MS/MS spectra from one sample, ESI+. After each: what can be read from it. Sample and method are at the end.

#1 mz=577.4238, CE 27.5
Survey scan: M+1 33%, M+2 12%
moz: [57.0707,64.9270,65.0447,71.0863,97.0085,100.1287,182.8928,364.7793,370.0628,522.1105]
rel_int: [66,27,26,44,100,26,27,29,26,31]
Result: Composition C33H62KO5+; not identified further. This ion alone may not settle the call. Some main peaks are unassigned, so the spectrum may be mixed. It comes off at 629 s.

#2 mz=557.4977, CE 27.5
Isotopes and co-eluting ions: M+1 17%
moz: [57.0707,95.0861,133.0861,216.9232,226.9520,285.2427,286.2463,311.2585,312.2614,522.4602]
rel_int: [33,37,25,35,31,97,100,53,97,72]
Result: Composition C33H66NO5+; not identified further. The selected precursor is its M+1 isotope peak. It comes off at 629 s.

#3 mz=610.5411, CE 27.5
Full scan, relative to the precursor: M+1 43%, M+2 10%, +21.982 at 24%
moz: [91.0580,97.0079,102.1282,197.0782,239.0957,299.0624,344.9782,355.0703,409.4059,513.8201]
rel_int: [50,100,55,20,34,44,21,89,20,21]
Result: Likely siloxane background ion. It comes off at 629 s.

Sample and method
Sample origin: Homo sapiens
Acquired on: Thermo Q Exactive Orbitrap
Study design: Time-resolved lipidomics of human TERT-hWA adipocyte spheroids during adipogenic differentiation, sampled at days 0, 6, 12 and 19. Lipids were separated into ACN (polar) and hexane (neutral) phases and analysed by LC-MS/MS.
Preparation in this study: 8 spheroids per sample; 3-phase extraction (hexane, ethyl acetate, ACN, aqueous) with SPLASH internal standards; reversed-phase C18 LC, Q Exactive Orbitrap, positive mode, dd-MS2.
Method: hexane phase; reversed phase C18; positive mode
Time: day 12
Strain: TERT-hWA
Material: Adipocyte spheroids
Treatment: adipogenic differentiation cocktail
Extract: hexane phase
Data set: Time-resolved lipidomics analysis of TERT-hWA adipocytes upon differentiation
